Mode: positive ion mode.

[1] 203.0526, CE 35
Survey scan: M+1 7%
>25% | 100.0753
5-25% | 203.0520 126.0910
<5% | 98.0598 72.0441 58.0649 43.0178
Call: Tentative composition C6H12NaO6+. Much of the strong signal is not assigned to this ion. It comes off at 1.4 min.

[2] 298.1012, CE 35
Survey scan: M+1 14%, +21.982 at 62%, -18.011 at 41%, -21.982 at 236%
>25% | 169.0579 [C5H10N2NaO3+] 152.0313 [C5H7NNaO3+] 151.0474 [C5H8N2NaO2+] 73.0465
5-25% | 298.1004 [C10H17N3NaO6+ (precursor)] 284.0298 282.0510 124.0365 [C4H7NNaO2+] 122.0269 91.0572
Call: [M+Na]+ of C10H17N3O6; a weak lead is gamma-Glutamylglutamine, NC(=O)CCC(NC(=O)CCC(N)C(=O)O)C(=O)O or something close to it. Likely class: Carboxylic acids and derivatives. It comes off at 1.2 min.
Candidates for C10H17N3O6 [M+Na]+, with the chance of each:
  0.39 gamma-Glutamylglutamine, NC(=O)CCC(NC(=O)CCC(N)C(=O)O)C(=O)O
  0.61 other

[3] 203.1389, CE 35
>25% | 100.0753 [C5H10NO+]
<5% | 203.1389 [C9H19N2O3+ (precursor)] 126.0909 98.0597 72.0441 58.0649 [C3H8N+] 43.0176
Call: [M+H]+ of C9H18N2O3; a weak lead is N-Acetylisoputreanine, CC(=O)NCCCNCCCC(=O)O or something close to it. Likely class: Carboxylic acids and derivatives. The spectrum may be mixed. It comes off at 1.4 min.
Candidates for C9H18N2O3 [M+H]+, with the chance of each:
  0.40 N-Acetylisoputreanine, CC(=O)NCCCNCCCC(=O)O
  0.60 other

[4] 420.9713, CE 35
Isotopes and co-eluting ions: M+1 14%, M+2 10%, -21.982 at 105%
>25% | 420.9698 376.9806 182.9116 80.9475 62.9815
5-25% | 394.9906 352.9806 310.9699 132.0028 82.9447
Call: Reads as inorganic or metal-containing ion. It comes off at 1.2 min.

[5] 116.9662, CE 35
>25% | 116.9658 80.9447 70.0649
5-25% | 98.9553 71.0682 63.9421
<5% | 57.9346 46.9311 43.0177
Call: Reads as inorganic or metal-containing ion. It comes off at 1.4 min.

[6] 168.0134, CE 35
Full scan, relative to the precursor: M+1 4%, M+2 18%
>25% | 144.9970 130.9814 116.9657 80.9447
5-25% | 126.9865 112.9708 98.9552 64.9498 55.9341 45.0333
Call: Reads as inorganic or metal-containing ion. It comes off at 1.3 min.

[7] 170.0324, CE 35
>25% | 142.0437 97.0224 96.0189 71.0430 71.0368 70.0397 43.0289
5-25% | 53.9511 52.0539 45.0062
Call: Fragments with one fitting formula: 96.0189 C3H2N3O+, 70.0397 C2H4N3+. The spectrum may be mixed. It comes off at 1.5 min.

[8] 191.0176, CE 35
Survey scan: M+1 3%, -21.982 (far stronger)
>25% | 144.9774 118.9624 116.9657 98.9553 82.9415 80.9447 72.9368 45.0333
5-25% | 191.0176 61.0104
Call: Ion formula C5H4N4NaO3+; adduct and structure open. Another ion of the same compound would help confirm this. Much of the strong signal is not assigned to this ion. It comes off at 1.5 min.

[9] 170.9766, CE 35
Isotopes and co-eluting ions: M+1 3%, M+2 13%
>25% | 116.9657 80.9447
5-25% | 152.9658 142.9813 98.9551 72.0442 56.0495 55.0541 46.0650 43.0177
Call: Reads as inorganic or metal-containing ion. This scan alone may not settle the call. It comes off at 1.5 min.

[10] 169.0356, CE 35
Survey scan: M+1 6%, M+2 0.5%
>25% | 153.0121 142.0437 127.0327 97.0223 96.0189 [C3H2N3O+ loss of C2H3NO2] 71.0430 70.0397 69.0080 [C2HN2O+] 55.0289 [C2H3N2+] 43.0289
Call: Tentatively Uric acid, O=c1[nH]c(=O)c2[nH]c(O)nc2[nH]1 (C5H4N4O3, [M+H]+). Likely class: Imidazopyrimidines. It comes off at 1.5 min.
Candidates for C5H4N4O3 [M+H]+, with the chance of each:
  0.63 Uric acid, O=c1[nH]c(=O)c2[nH]c(O)nc2[nH]1
  0.09 2,4-dihydro-1H-pyrazolo[4,3-d]pyrimidine-3,5,7-trione, O=c1[nH]c(=O)c2[nH][nH]c(=O)c2[nH]1
  0.28 other

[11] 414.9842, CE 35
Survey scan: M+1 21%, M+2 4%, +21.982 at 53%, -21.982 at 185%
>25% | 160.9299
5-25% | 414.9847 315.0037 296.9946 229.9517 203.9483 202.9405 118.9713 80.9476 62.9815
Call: Reads as inorganic or metal-containing ion. It comes off at 1.3 min.

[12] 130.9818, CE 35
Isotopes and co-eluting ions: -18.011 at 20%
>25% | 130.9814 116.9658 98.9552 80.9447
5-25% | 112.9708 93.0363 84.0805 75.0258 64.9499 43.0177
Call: Losses from the precursor: H2O to 112.9708, CH4O to 98.9552. It comes off at 1.3 min.

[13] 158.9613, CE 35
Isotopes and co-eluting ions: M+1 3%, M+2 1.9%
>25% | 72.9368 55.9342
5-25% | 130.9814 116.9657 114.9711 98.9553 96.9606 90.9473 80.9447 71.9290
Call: Reads as inorganic or metal-containing ion. It comes off at 1.4 min.

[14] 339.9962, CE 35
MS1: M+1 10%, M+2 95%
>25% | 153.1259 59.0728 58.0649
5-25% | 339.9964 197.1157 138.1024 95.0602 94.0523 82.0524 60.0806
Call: Fragments with one fitting formula: 138.1024 C7H12N3+, 95.0602 C5H7N2+, 60.0806 C3H10N+, 58.0649 C3H8N+. It comes off at 1.2 min.

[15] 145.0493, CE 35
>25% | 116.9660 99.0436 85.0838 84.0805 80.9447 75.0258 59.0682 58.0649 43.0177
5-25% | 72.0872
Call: Losses from the precursor: CH2O2 to 99.0436. Fragments with one fitting formula: 99.0436 C5H7O2+, 43.0177 C2H3O+. The spectrum may be mixed. It comes off at 1.2 min.

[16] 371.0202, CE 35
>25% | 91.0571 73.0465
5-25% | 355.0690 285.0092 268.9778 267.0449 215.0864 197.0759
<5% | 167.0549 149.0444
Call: Reads as siloxane background ion. The spectrum may be mixed. It comes off at 1.3 min.

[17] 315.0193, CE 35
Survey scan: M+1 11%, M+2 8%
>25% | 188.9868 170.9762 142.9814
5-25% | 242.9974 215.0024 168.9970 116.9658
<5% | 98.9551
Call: Reads as inorganic or metal-containing ion. It comes off at 1.5 min.

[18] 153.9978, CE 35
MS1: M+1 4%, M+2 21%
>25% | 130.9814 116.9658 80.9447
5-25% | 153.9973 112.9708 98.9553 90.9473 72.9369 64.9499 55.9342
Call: Reads as inorganic or metal-containing ion. It comes off at 1.4 min.

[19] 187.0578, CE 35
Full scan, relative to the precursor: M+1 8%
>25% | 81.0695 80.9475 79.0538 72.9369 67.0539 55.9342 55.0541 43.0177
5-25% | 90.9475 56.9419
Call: Ion formula C6H12NaO5+; adduct and structure open. Much of the strong signal is not assigned to this ion. It comes off at 1.2 min.

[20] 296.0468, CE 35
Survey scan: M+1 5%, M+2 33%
>25% | 296.0462 [C10H15KN3O3S+ (precursor)] 152.1178 [C8H14N3+] 93.0444 [C5H5N2+] 60.0805 [C3H10N+] 59.0727 58.0649 [C3H8N+]
5-25% | 252.0565 [C9H15KN3OS+ loss of CO2] 192.9829 [C6H6KN2OS+] 109.0393 [C5H5N2O+] 66.0336 [C4H4N+]
Call: Likely formula C10H15N3O3S ([M+K]+, ion C10H15KN3O3S+). Likely class: Benzene and substituted derivatives. Another ion of the same compound would help confirm this. It comes off at 1.2 min.

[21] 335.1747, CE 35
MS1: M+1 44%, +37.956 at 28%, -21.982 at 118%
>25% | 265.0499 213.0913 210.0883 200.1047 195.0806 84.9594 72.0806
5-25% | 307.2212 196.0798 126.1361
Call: Fragments with one fitting formula: 72.0806 C4H10N+. It comes off at 1.4 min.

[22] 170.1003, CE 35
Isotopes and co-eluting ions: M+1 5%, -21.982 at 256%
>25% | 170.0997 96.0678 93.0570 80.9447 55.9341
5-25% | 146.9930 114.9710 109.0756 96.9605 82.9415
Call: Tentative composition C8H13N2O2+. What was isolated is the M+1 isotope of that ion. It comes off at 1.4 min.

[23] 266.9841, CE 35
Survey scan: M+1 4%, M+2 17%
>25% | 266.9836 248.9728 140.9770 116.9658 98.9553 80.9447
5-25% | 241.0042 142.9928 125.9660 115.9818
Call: Reads as inorganic or metal-containing ion. It comes off at 1.5 min.

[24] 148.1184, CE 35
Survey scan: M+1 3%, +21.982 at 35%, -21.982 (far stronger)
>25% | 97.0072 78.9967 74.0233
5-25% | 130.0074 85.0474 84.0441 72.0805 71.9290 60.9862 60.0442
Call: Fragments with one fitting formula: 72.0805 C4H10N+. It comes off at 1.4 min.

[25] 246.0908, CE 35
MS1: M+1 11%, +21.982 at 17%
>25% | 143.0270 [C5H7N2OS+] 125.0164 [C5H5N2S+] 67.0414 60.0805 [C3H10N+]
5-25% | 202.1004 [C8H16N3OS+ loss of CO2] 126.0242 114.0658 [C4H8N3O+] 98.0055 [C4H4NS+]
<5% | 246.0905 [C9H16N3O3S+ (precursor)] 75.0258
Call: Likely formula C9H16N3O3S ([M]+, ion C9H16N3O3S+). It comes off at 1.2 min.
Candidates, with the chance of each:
  0.18 C[N+](C)(C)C(C(=O)[O-])C(O)c1c[nH]c(=S)[nH]1 as [M]+
  0.06 C[N+](C)(C)C(Cc1cnc(SO)[nH]1)C(=O)O as [M]+
  0.76 other

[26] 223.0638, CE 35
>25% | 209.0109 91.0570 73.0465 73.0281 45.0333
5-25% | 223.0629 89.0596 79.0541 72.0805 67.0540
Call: Reads as metal adduct ion. This scan alone may not settle the call. It comes off at 1.5 min.

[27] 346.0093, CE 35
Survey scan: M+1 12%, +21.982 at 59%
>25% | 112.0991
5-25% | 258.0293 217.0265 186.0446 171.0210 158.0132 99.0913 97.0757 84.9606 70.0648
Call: Reads as metal adduct ion. It comes off at 1.3 min.

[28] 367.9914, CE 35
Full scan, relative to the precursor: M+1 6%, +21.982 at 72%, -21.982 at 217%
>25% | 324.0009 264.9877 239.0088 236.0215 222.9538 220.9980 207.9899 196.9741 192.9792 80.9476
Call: Reads as iron adduct ion (FeC9H14NO11+). It comes off at 1.3 min.

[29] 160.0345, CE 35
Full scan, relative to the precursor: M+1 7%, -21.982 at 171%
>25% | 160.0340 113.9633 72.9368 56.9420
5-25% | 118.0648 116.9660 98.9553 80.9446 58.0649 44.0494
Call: Reads as inorganic or metal-containing ion. It comes off at 1.2 min.

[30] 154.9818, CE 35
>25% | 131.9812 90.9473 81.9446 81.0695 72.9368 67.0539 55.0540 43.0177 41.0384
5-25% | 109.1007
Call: Unknown. It comes off at 1.3 min.

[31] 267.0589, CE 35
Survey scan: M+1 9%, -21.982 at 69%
>25% | 267.0581 [C9H12N2NaO6+ (precursor)] 73.0281 [C3H5O2+] 45.0333 [C2H5O+]
5-25% | 95.0853 [C7H11+] 89.0594 [C4H9O2+] 73.0861 72.0806 [C4H10N+] 69.0695 [C5H9+] 57.0697 [C4H9+]
Call: Tentatively Pseudouridine, O=c1[nH]cc(C2OC(CO)C(O)C2O)c(=O)[nH]1 (C9H12N2O6, [M+Na]+). Another ion of the same compound would help confirm this. It comes off at 1.4 min.

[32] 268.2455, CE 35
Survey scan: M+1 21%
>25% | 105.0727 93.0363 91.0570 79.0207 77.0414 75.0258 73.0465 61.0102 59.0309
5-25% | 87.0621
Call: Unknown. It comes off at 1.2 min.

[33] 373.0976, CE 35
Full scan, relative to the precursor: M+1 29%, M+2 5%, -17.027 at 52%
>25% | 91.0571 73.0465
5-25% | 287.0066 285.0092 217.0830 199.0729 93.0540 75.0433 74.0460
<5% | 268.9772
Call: Reads as siloxane background ion. It comes off at 1.4 min.

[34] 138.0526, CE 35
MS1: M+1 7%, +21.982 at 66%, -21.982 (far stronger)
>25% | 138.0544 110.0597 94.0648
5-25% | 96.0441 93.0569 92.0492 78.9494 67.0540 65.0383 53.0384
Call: Fragments with one fitting formula: 96.0441 C5H6NO+, 67.0540 C5H7+, 53.0384 C4H5+. It comes off at 1.2 min.

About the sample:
Species: Homo sapiens
Mass spectrometer: Thermo Orbitrap Fusion Lumos Tribrid
Clinical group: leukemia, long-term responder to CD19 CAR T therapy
Treatment: CD19 CAR T cell therapy
Time: day 28 after CAR T infusion
Material: bone marrow serum
Method: reversed-phase positive
Sample metadata: outcome: Long-term responders
Title: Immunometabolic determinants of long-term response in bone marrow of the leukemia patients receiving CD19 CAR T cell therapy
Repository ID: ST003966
